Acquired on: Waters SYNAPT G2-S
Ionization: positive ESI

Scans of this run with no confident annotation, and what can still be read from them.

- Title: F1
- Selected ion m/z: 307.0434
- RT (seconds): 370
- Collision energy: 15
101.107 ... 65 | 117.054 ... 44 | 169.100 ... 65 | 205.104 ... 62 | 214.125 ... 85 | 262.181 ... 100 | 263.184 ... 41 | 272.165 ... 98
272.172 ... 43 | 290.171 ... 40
By mass alone: 117.054 C5H9O3+, 101.107 C5H13N2+.

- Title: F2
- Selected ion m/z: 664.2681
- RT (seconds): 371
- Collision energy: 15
184.075 ... 2 | 439.204 ... 2 | 485.209 ... 2 | 495.258 ... 2 | 513.272 ... 2 "C27H37N4O6+" | 569.336 ... 3 | 620.242 ... 13 "C28H35N7NaO8+ loss of C2H4O" | 621.246 ... 4
634.253 ... 2 | 664.268 ... 100 "precursor"
Best ion formula, uncertain: C30H39N7NaO9+.

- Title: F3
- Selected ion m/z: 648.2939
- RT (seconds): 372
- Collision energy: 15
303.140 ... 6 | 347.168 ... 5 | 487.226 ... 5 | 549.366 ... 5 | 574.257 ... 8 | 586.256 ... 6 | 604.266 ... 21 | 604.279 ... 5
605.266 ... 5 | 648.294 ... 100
No annotation.

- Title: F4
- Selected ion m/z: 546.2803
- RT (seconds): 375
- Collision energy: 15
105.070 ... 34 "C8H9+" | 119.086 ... 29 "C9H11+" | 133.100 ... 22 "C10H13+" | 147.117 ... 25 "C11H15+" | 173.022 ... 22 "C3H10O6P+" | 203.179 ... 41 "C15H23+" | 269.228 ... 24 "C20H29+" | 361.273 ... 100 "C23H37O3+"
362.276 ... 24 | 374.269 ... 35 "C23H36NO3+"
Probably LPS 20:4, C26H44NO9P, as [M+H]+. This scan alone may not settle the call.

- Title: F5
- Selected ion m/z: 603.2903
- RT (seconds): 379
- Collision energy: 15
105.070 ... 17 "C8H9+" | 133.101 ... 22 "C10H13+" | 155.011 ... 52 "C3H8O5P+" | 189.164 ... 23 "C14H21+" | 245.227 ... 17 "C18H29+" | 269.226 ... 100 "C20H29+" | 287.236 ... 100 "C20H31O+" | 288.239 ... 26
361.272 ... 40 "C23H37O3+" | 603.288 ... 19 "precursor"
Best ion formula, uncertain: C29H48O11P+.

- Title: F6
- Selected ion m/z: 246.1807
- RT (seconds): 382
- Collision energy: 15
100.075 ... 33 "C5H10NO+" | 100.079 ... 6 | 117.103 ... 100 "C5H13N2O+" | 118.104 ... 10 | 153.074 ... 5 | 158.078 ... 9 | 170.079 ... 9 | 177.799 ... 7
243.944 ... 6 | 246.180 ... 7 "precursor"
Best ion formula, uncertain: C11H24N3O3+. This spectrum alone may not be enough to confirm it.
Possible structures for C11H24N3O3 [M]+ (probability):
C[N+](C)(C)CC(=O)NCCCCC(N)C(=O)O 0.18
C[N+](C)(C)CC(=O)NC(CCCCN)C(=O)O (in silico) 0.04
not listed 0.78

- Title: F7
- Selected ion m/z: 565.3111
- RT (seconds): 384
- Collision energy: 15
137.000 ... 6 "C3H6O4P+" | 155.010 ... 29 "C3H8O5P+" | 165.038 ... 10 | 184.073 ... 6 | 198.108 ... 7 | 341.304 ... 100 "C21H41O3+" | 341.311 ... 36 | 342.305 ... 12
411.313 ... 12 "C24H43O5+" | 550.336 ... 6
Probably LPI 18:0, C27H53O12P, as [M+H-2H2O]+. This ion alone may not settle the call.

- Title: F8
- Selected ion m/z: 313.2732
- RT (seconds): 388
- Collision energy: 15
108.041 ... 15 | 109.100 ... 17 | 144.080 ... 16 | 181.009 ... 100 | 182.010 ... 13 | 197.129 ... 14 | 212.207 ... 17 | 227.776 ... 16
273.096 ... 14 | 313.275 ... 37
Best ion formula, uncertain: C19H37O3+. This scan alone may not settle the call. Much of the strong signal is not assigned to this ion.

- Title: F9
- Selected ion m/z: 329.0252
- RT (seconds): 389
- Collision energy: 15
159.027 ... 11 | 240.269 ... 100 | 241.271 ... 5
Best ion formula, uncertain: C10H11KN4NaO5+. This ion alone may not settle the call. Much of the strong signal is not assigned to this ion.

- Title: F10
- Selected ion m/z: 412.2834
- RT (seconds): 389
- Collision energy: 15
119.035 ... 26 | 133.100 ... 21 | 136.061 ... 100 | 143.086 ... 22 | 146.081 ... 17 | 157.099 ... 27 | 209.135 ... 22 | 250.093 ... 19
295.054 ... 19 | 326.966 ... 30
Best ion formula, uncertain: C26H38NO3+. This scan alone may not settle the call. Much of the strong signal is not assigned to this ion.

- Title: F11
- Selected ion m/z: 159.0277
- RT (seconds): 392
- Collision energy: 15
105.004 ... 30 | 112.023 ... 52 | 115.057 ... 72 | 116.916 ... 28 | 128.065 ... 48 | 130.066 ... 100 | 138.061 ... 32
Best ion formula, uncertain: C5H4N4NaO+. This ion alone may not settle the call. Much of the strong signal is not assigned to this ion.

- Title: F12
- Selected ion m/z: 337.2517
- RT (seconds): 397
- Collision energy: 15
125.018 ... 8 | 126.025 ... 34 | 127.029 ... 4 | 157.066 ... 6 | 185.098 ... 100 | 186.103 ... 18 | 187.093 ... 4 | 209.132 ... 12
Best ion formula, uncertain: C24H33O+. Possibly formed in the source. Much of the strong signal is not assigned to this ion.

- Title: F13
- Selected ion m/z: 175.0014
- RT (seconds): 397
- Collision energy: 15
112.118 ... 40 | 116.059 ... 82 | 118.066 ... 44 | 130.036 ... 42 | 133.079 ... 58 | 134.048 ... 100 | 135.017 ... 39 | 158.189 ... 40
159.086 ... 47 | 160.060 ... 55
Best ion formula, uncertain: C5H4KN4O+. This ion alone may not settle the call. Much of the strong signal is not assigned to this ion.

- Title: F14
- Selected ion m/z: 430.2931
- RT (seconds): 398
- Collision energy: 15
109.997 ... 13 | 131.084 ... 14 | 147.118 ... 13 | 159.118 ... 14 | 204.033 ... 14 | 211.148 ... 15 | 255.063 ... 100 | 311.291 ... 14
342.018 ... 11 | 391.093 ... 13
Composition C26H40NO4+; not identified further. This scan alone may not settle the call. Much of the strong signal is not assigned to this ion.

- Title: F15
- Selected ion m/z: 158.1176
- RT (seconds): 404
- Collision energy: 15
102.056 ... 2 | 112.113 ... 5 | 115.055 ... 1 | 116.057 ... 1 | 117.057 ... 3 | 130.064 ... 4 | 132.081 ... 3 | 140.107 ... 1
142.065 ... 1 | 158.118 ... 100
Ion C8H16NO2+, likely [M+H]+ of C8H15NO2; structure open.

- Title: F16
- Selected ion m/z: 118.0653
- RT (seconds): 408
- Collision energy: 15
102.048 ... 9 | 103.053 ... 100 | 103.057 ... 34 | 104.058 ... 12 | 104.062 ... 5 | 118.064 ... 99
Composition C8H8N+; not identified further. This scan alone may not settle the call.

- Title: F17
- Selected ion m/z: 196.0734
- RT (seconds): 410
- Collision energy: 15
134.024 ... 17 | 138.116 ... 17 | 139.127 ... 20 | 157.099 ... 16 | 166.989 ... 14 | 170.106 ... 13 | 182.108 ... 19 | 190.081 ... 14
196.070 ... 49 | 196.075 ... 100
Composition C8H15KNO2+; not identified further. This ion alone may not settle the call. Much of the strong signal is not assigned to this ion.

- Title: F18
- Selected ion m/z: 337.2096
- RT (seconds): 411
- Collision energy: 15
126.025 ... 6 | 136.110 ... 4 "C7H15NNa+" | 180.100 ... 100 "C8H15NNaO2+" | 181.103 ... 11 | 185.099 ... 15
Best ion formula, uncertain: C16H30N2NaO4+. Class: Carboxylic acids and derivatives.

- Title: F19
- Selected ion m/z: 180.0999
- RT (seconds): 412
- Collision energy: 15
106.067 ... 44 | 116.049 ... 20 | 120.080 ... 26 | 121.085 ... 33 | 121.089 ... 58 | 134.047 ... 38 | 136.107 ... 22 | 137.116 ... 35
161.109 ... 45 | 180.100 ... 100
Best ion formula, uncertain: C8H15NNaO2+. This ion alone may not settle the call. Much of the strong signal is not assigned to this ion.

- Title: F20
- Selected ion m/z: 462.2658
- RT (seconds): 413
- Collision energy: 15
126.023 ... 100 | 145.101 ... 42 "C11H13+" | 157.101 ... 44 "C12H13+" | 159.119 ... 37 | 169.103 ... 44 | 185.132 ... 56 "C14H17+" | 211.147 ... 41 "C16H19+" | 319.242 ... 56 "C24H31+"
337.251 ... 92 "C24H33O+" | 462.267 ... 86 "precursor"
Best ion formula, uncertain: C26H40NO4S+.

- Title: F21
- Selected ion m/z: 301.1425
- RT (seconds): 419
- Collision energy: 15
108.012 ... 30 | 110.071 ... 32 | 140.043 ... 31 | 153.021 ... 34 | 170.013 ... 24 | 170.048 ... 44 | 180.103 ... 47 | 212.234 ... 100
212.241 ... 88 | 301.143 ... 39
By mass alone: 110.071 C5H8N3+.

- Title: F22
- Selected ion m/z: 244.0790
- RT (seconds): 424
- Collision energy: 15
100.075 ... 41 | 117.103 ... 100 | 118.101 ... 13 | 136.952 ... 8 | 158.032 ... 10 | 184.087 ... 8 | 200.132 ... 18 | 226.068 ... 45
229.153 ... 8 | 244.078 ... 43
Mass differences fit H2O to 226.068.

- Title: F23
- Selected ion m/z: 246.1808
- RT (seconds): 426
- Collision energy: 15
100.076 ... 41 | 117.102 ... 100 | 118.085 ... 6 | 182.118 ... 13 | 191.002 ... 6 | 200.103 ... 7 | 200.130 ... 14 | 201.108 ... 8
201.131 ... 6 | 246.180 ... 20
By mass alone: 118.085 C5H12NO2+, 117.102 C5H13N2O+, 100.076 C5H10NO+. Ranked ion formulas (unconfirmed): C11H24N3O3+ (45% of fragment height).

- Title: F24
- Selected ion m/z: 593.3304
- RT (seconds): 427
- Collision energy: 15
285.158 ... 16 "C14H23NO5+•" | 286.164 ... 7 | 343.165 ... 52 "C19H23N2O4+" | 344.171 ... 100 "C19H24N2O4+•" | 345.177 ... 36 | 346.181 ... 5 | 468.247 ... 17 "C26H34N3O5+" | 469.252 ... 9
593.330 ... 30 "precursor"
Ion C33H45N4O6+, likely [M+H]+ of C33H44N4O6; structure open. Class: Tetrapyrroles and derivatives.
Possible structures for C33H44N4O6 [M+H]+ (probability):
CCC1=C(C)C(Cc2[nH]c(C=C3N=C(CC4NC(=O)C(C)C4CC)C(C)=C3CCC(=O)O)c(CCC(=O)O)c2C)NC1=O (in silico) 0.16
not listed 0.84

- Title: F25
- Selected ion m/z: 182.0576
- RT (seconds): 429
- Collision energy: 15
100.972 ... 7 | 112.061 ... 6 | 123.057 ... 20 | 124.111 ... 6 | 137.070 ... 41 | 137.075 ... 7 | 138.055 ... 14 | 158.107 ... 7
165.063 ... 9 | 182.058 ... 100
Best ion formula, uncertain: C7H13KNO2+. This ion alone may not settle the call.

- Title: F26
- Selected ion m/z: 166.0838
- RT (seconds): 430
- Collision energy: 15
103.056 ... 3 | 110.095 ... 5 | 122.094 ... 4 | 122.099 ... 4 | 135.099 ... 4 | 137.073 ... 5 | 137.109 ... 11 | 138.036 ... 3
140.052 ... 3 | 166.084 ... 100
Best ion formula, uncertain: C7H13NNaO2+. This ion alone may not settle the call.

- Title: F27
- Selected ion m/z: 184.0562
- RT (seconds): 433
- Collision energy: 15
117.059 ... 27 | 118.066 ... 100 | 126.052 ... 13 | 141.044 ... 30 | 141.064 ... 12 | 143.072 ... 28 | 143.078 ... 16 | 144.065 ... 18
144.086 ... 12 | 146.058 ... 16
By mass alone: 144.065 C6H10NO3+.

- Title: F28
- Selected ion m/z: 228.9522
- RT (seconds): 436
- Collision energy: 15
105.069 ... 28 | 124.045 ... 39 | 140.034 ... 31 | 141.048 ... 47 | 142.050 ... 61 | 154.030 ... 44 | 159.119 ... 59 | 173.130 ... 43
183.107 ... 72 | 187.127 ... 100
Not annotated.

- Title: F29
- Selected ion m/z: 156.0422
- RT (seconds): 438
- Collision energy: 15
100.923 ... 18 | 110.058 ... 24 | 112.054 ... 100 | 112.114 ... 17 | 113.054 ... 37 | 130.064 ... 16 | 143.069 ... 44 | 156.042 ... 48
Mass differences fit CO2 to 112.054.

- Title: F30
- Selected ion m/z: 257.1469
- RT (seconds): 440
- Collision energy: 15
140.068 ... 100 "C5H11NNaO2+" | 141.072 ... 6
Best ion formula, uncertain: C10H22N2NaO4+.

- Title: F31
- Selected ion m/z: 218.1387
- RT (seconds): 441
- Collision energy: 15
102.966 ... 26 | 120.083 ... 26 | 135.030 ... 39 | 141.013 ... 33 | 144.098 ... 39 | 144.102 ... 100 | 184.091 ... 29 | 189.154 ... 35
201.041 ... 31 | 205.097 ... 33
Best ion formula, uncertain: C10H20NO4+. Much of the strong signal is not assigned to this ion.

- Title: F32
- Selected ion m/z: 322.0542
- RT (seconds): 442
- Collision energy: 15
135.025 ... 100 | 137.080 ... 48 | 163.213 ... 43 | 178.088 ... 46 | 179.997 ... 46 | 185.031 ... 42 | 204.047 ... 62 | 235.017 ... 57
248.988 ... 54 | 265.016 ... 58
No annotation.

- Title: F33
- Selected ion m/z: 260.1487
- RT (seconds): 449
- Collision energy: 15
116.011 ... 6 | 116.856 ... 7 | 118.086 ... 6 "C5H12NO2+" | 129.079 ... 8 | 132.082 ... 6 | 144.102 ... 100 "C7H14NO2+" | 146.110 ... 15 | 159.912 ... 7
209.851 ... 7 | 260.147 ... 12 "precursor"
Best ion formula, uncertain: C12H22NO5+.

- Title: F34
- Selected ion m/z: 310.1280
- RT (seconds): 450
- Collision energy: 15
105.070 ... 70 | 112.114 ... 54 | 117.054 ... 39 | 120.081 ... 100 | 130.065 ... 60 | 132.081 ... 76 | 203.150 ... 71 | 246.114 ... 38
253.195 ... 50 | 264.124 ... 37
Best ion formula, uncertain: C15H20NO6+.
